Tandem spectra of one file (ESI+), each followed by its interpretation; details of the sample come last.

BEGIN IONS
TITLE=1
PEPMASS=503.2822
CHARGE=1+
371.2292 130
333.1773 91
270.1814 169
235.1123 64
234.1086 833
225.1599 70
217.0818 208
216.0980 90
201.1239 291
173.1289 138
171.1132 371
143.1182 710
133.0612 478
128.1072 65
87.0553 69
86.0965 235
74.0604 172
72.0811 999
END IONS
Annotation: Ion C21H39N6O8+, likely [M+H]+ of C21H38N6O8; structure open. Estimated probability 0.84. RT = 1.1 min.
Fragment ions: 72.0811: C4H10N+; 74.0604: C3H8NO+; 86.0965: C5H12N+; 87.0553: C3H7N2O+; 128.1072: C7H14NO+; 133.0612: C4H9N2O3+; 143.1182: C7H15N2O+; 171.1132: C8H15N2O2+; 173.1289: C8H17N2O2+; 201.1239: C9H17N2O3+; 216.0980: C8H14N3O4+; 217.0818: C8H13N2O5+; 225.1599: C12H21N2O2+; 234.1086: C8H16N3O5+; 270.1814: C13H24N3O3+; 333.1773: C13H25N4O6+; 371.2292: C17H31N4O5+

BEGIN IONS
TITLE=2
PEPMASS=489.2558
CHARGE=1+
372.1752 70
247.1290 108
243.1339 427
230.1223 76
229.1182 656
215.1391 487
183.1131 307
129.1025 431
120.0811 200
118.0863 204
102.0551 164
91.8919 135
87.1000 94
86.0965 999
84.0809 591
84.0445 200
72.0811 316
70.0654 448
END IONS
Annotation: Ion C21H37N4O9+, likely [M+H]+ of C21H36N4O9; structure open. Likely class: Polypeptides. Estimated probability 0.88. RT = 2.2 min.
Fragment ions: 70.0654: C4H8N+; 72.0811: C4H10N+; 84.0445: C4H6NO+; 84.0809: C5H10N+; 86.0965: C5H12N+; 102.0551: C4H8NO2+; 118.0863: C5H12NO2+; 120.0811: C8H10N+; 129.1025: C6H13N2O+; 183.1131: C9H15N2O2+; 215.1391: C10H19N2O3+; 229.1182: C10H17N2O4+; 243.1339: C11H19N2O4+; 247.1290: C10H19N2O5+

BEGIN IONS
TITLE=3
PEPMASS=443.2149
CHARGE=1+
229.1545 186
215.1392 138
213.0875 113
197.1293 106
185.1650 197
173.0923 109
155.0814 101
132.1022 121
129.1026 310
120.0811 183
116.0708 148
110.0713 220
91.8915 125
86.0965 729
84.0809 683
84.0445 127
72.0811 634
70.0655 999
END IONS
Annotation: Small ions: 173.0923 C7H13N2O3+, 155.0814 C7H11N2O2+, 132.1022 C6H14NO2+, 129.1026 C6H13N2O+, 120.0811 C8H10N+, 116.0708 C5H10NO2+, 110.0713 C5H8N3+, 86.0965 C5H12N+, 84.0809 C5H10N+, 84.0445 C4H6NO+, 72.0811 C4H10N+, 70.0655 C4H8N+. Often a marker: 120.0811 (phenylalanine immonium), 110.0713 (histidine immonium), 86.0965 (leucine or isoleucine immonium); isomers are possible. No formula scored well. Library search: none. RT = 2.5 min

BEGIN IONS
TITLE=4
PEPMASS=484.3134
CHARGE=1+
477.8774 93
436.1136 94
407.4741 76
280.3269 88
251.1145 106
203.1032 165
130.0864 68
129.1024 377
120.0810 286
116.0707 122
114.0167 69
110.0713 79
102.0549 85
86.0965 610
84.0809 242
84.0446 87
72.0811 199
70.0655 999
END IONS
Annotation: Ion C23H42N5O6+, likely [M+H]+ of C23H41N5O6; structure open. Estimated probability 0.81. RT = 2.6 min.
Fragment ions: 70.0655: C4H8N+; 72.0811: C4H10N+; 84.0446: C4H6NO+; 84.0809: C5H10N+; 86.0965: C5H12N+; 102.0549: C4H8NO2+; 110.0713: C5H8N3+; 116.0707: C5H10NO2+; 120.0810: C8H10N+; 129.1024: C6H13N2O+; 130.0864: C6H12NO2+; 203.1032: C8H15N2O4+; 251.1145: C11H15N4O3+

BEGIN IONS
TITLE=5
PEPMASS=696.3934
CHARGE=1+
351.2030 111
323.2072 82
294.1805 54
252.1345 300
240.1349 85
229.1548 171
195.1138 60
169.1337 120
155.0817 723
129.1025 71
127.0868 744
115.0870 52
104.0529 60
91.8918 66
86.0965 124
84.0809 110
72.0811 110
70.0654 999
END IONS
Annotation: Small ions: 169.1337 C9H17N2O+, 155.0817 C7H11N2O2+, 129.1025 C6H13N2O+, 127.0868 C6H11N2O+, 115.0870 C5H11N2O+, 86.0965 C5H12N+, 84.0809 C5H10N+, 72.0811 C4H10N+, 70.0654 C4H8N+. Often a marker: 70.0654 (proline immonium); isomers are possible. No formula scored well. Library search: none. RT = 2.6 min

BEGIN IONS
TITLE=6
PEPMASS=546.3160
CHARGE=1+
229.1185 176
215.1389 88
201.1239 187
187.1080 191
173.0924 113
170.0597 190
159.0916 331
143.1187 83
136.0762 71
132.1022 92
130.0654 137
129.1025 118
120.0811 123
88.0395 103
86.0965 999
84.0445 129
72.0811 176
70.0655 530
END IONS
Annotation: Small ions: 173.0924 C7H13N2O3+, 159.0916 C10H11N2+, 143.1187 C7H15N2O+, 136.0762 C8H10NO+, 132.1022 C6H14NO2+, 130.0654 C9H8N+, 129.1025 C6H13N2O+, 120.0811 C8H10N+, 88.0395 C3H6NO2+, 86.0965 C5H12N+, 84.0445 C4H6NO+, 72.0811 C4H10N+, 70.0655 C4H8N+. Often a marker: 159.0916 (tryptophan immonium), 86.0965 (leucine or isoleucine immonium), 70.0655 (proline immonium); isomers are possible. No formula scored well. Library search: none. RT = 2.7 min

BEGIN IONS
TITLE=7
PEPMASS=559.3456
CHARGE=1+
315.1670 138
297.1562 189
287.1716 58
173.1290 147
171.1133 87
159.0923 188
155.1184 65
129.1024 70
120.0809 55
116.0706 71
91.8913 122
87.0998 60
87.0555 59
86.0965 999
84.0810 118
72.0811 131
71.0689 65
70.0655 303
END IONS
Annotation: Best ion formula, uncertain: C25H47N6O8+. This ion alone may not settle the call. Estimated probability 0.62. RT = 2.8 min.
Fragment ions: 70.0655: C4H8N+; 72.0811: C4H10N+; 84.0810: C5H10N+; 86.0965: C5H12N+; 87.0555: C3H7N2O+; 116.0706: C5H10NO2+; 120.0809: C8H10N+; 129.1024: C6H13N2O+; 155.1184: C8H15N2O+; 159.0923: C10H11N2+; 171.1133: C8H15N2O2+; 173.1290: C8H17N2O2+; 287.1716: C12H23N4O4+; 297.1562: C13H21N4O4+; 315.1670: C13H23N4O5+

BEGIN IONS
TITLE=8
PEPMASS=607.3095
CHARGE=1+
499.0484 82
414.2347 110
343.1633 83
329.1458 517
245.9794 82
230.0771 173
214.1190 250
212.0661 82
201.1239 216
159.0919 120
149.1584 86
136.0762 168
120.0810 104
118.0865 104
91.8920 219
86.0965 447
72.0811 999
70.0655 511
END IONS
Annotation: Best ion formula, uncertain: C28H43N6O9+. Estimated probability 0.72. RT = 2.9 min.
Fragment ions: 70.0655: C4H8N+; 72.0811: C4H10N+; 86.0965: C5H12N+; 118.0865: C5H12NO2+; 120.0810: C8H10N+; 136.0762: C8H10NO+; 159.0919: C10H11N2+; 201.1239: C9H17N2O3+; 212.0661: C8H10N3O4+; 214.1190: C9H16N3O3+; 230.0771: C8H12N3O5+; 329.1458: C13H21N4O6+; 414.2347: C18H32N5O6+

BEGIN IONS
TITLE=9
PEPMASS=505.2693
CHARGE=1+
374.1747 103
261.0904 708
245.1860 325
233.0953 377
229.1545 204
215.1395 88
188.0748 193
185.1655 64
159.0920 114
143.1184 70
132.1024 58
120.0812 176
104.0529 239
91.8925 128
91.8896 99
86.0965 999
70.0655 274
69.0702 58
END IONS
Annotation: Best ion formula, uncertain: C22H41N4O7S+. Estimated probability 0.85. RT = 2.9 min.
Fragment ions: 69.0702: C5H9+; 70.0655: C4H8N+; 86.0965: C5H12N+; 104.0529: C4H10NS+; 120.0812: C8H10N+; 132.1024: C6H14NO2+; 143.1184: C7H15N2O+; 159.0920: C10H11N2+; 185.1655: C10H21N2O+; 188.0748: C8H14NO2S+; 215.1395: C10H19N2O3+; 229.1545: C11H21N2O3+; 233.0953: C9H17N2O3S+; 245.1860: C12H25N2O3+; 374.1747: C16H28N3O5S+

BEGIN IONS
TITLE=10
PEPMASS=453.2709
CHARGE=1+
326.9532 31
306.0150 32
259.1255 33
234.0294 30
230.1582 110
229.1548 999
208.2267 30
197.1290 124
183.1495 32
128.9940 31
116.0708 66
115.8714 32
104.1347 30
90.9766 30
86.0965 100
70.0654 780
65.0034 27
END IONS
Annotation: Ion C22H37N4O6+, likely [M+H]+ of C22H36N4O6; structure open. Estimated probability 0.84. RT = 3.1 min.
Fragment ions: 70.0654: C4H8N+; 86.0965: C5H12N+; 116.0708: C5H10NO2+; 197.1290: C10H17N2O2+; 229.1548: C11H21N2O3+

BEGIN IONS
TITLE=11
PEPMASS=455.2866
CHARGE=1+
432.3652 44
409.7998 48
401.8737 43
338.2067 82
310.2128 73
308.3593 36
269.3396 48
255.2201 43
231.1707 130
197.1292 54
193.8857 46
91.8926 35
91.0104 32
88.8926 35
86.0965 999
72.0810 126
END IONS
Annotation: Ion C22H39N4O6+, likely [M+H]+ of C22H38N4O6; structure open. Estimated probability 0.82. RT = 3.2 min.
Fragment ions: 72.0810: C4H10N+; 86.0965: C5H12N+; 197.1292: C10H17N2O2+; 231.1707: C11H23N2O3+; 310.2128: C16H28N3O3+; 338.2067: C17H28N3O4+

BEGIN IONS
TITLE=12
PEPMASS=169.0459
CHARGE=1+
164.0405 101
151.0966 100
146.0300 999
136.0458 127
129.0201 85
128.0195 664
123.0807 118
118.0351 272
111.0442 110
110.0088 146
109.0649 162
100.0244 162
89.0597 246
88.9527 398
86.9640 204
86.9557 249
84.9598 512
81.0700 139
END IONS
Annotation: Small ions: 89.0597 C4H9O2+. Often a marker: 89.0597 (polyethylene glycol unit); isomers are possible. No formula scored well. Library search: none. RT = 3.6 min

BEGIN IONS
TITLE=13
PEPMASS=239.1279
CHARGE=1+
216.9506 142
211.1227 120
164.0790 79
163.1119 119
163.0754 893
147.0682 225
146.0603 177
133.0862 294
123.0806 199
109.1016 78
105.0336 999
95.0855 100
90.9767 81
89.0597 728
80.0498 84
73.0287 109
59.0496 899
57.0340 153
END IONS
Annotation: Small ions: 163.1119 C11H15O+, 133.0862 C6H13O3+, 123.0806 C8H11O+, 109.1016 C8H13+, 95.0855 C7H11+, 89.0597 C4H9O2+, 80.0498 C5H6N+, 73.0287 C3H5O2+, 59.0496 C3H7O+, 57.0340 C3H5O+. Often a marker: 133.0862 (polyethylene glycol unit), 89.0597 (polyethylene glycol unit); isomers are possible. Candidate ion formulas, none certain: C13H19O4+ (score 0.48, explains 68%). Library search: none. RT = 3.9 min

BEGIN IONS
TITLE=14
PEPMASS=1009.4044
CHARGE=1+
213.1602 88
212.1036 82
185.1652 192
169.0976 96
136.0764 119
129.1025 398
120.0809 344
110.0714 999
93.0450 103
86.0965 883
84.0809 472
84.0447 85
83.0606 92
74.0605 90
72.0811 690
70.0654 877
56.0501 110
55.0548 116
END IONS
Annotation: Small ions: 169.0976 C8H13N2O2+, 136.0764 C8H10NO+, 129.1025 C6H13N2O+, 120.0809 C8H10N+, 110.0714 C5H8N3+, 93.0450 C5H5N2+, 86.0965 C5H12N+, 84.0809 C5H10N+, 84.0447 C4H6NO+, 83.0606 C4H7N2+, 74.0605 C3H8NO+, 72.0811 C4H10N+, 70.0654 C4H8N+, 56.0501 C3H6N+, 55.0548 C4H7+. Often a marker: 120.0809 (phenylalanine immonium), 110.0714 (histidine immonium), 86.0965 (leucine or isoleucine immonium); isomers are possible. No formula scored well. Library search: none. RT = 4.1 min

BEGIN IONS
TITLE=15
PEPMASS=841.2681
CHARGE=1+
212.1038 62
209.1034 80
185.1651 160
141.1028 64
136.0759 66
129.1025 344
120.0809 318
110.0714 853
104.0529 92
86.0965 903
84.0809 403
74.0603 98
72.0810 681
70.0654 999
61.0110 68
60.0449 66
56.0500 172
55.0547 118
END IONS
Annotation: Small ions: 141.1028 C7H13N2O+, 136.0759 C8H10NO+, 129.1025 C6H13N2O+, 120.0809 C8H10N+, 110.0714 C5H8N3+, 86.0965 C5H12N+, 84.0809 C5H10N+, 74.0603 C3H8NO+, 72.0810 C4H10N+, 70.0654 C4H8N+, 60.0449 C2H6NO+, 56.0500 C3H6N+, 55.0547 C4H7+. Often a marker: 120.0809 (phenylalanine immonium), 110.0714 (histidine immonium), 86.0965 (leucine or isoleucine immonium); isomers are possible. No formula scored well. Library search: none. RT = 4.1 min

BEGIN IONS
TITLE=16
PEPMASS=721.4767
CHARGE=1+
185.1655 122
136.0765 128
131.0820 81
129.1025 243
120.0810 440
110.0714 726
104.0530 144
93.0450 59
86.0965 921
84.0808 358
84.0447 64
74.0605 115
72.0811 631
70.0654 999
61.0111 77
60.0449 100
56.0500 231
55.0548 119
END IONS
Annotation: Small ions: 136.0765 C8H10NO+, 131.0820 C5H11N2O2+, 129.1025 C6H13N2O+, 120.0810 C8H10N+, 110.0714 C5H8N3+, 93.0450 C5H5N2+, 86.0965 C5H12N+, 84.0808 C5H10N+, 84.0447 C4H6NO+, 74.0605 C3H8NO+, 72.0811 C4H10N+, 70.0654 C4H8N+, 60.0449 C2H6NO+, 56.0500 C3H6N+, 55.0548 C4H7+. Often a marker: 120.0810 (phenylalanine immonium), 110.0714 (histidine immonium), 86.0965 (leucine or isoleucine immonium); isomers are possible. No formula scored well. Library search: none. RT = 4.2 min

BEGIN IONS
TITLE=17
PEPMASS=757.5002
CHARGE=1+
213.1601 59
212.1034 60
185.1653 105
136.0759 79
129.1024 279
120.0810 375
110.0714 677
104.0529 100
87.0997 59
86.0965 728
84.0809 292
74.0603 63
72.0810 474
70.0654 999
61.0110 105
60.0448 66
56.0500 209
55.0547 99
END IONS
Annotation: Small ions: 136.0759 C8H10NO+, 129.1024 C6H13N2O+, 120.0810 C8H10N+, 110.0714 C5H8N3+, 86.0965 C5H12N+, 84.0809 C5H10N+, 74.0603 C3H8NO+, 72.0810 C4H10N+, 70.0654 C4H8N+, 60.0448 C2H6NO+, 56.0500 C3H6N+, 55.0547 C4H7+. Often a marker: 120.0810 (phenylalanine immonium), 110.0714 (histidine immonium), 86.0965 (leucine or isoleucine immonium); isomers are possible. No formula scored well. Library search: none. RT = 4.2 min

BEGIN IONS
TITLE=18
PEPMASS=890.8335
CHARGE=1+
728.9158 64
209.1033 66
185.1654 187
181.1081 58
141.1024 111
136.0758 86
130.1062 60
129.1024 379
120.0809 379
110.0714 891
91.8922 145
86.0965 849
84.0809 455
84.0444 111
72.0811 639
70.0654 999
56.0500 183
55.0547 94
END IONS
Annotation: Small ions: 141.1024 C7H13N2O+, 136.0758 C8H10NO+, 129.1024 C6H13N2O+, 120.0809 C8H10N+, 110.0714 C5H8N3+, 86.0965 C5H12N+, 84.0809 C5H10N+, 84.0444 C4H6NO+, 72.0811 C4H10N+, 70.0654 C4H8N+, 56.0500 C3H6N+, 55.0547 C4H7+. Often a marker: 120.0809 (phenylalanine immonium), 110.0714 (histidine immonium), 86.0965 (leucine or isoleucine immonium); isomers are possible. No formula scored well. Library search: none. RT = 4.3 min

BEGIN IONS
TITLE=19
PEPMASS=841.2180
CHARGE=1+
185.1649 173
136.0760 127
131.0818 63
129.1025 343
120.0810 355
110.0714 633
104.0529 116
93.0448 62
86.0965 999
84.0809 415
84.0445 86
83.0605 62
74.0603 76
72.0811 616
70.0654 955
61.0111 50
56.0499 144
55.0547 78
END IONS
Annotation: Small ions: 136.0760 C8H10NO+, 131.0818 C5H11N2O2+, 129.1025 C6H13N2O+, 120.0810 C8H10N+, 110.0714 C5H8N3+, 93.0448 C5H5N2+, 86.0965 C5H12N+, 84.0809 C5H10N+, 84.0445 C4H6NO+, 83.0605 C4H7N2+, 74.0603 C3H8NO+, 72.0811 C4H10N+, 70.0654 C4H8N+, 56.0499 C3H6N+, 55.0547 C4H7+. Often a marker: 120.0810 (phenylalanine immonium), 110.0714 (histidine immonium), 86.0965 (leucine or isoleucine immonium); isomers are possible. No formula scored well. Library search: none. RT = 4.3 min

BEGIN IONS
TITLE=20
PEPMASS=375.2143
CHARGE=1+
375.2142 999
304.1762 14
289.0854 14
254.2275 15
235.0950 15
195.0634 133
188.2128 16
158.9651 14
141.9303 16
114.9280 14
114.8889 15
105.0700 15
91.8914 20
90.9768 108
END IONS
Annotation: The ion is C20H32NaO5+. RT = 4.6 min

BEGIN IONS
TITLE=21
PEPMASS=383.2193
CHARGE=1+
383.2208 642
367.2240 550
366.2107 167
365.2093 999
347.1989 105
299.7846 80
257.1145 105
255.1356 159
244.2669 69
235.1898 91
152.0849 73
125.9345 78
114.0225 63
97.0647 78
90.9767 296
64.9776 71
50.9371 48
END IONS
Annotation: Best ion formula, uncertain: C22H32NaO4+. Estimated probability 0.74. RT = 4.6 min.
Structure candidates for C22H32O4 [M+Na]+, most likely first: CCCCCC=CCC(O)c1ccc(C=CC(O)CCCC(=O)O)cc1, p=13%; something else, p=87%
Fragment ions: 97.0647: C6H9O+; 235.1898: C12H27O4+; 255.1356: C15H20NaO2+; 257.1145: C14H18NaO3+; 365.2093: C22H30NaO3+; 383.2208: C22H32NaO4+ precursor

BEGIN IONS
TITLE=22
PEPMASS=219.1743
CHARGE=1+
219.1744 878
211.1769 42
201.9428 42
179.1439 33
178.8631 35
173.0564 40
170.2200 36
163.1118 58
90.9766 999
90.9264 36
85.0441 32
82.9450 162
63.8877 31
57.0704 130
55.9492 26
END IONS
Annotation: Best ion formula, uncertain: C15H23O+. Some main peaks are unassigned, so the spectrum may be mixed. RT = 5.2 min

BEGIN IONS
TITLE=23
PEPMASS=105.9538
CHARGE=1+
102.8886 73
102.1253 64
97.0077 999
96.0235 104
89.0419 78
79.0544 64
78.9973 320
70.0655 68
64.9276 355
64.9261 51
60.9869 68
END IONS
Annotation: No formula scored well. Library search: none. RT = 10.0 min

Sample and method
Sample origin: Homo sapiens
MS platform: Q Exactive
Study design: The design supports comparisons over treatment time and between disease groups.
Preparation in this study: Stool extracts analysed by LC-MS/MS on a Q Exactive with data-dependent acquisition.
Sample: clinical group: ulcerative colitis; time: last week; material: feces
Data set: Untargeted Metabolomics Samples UCSD
MassIVE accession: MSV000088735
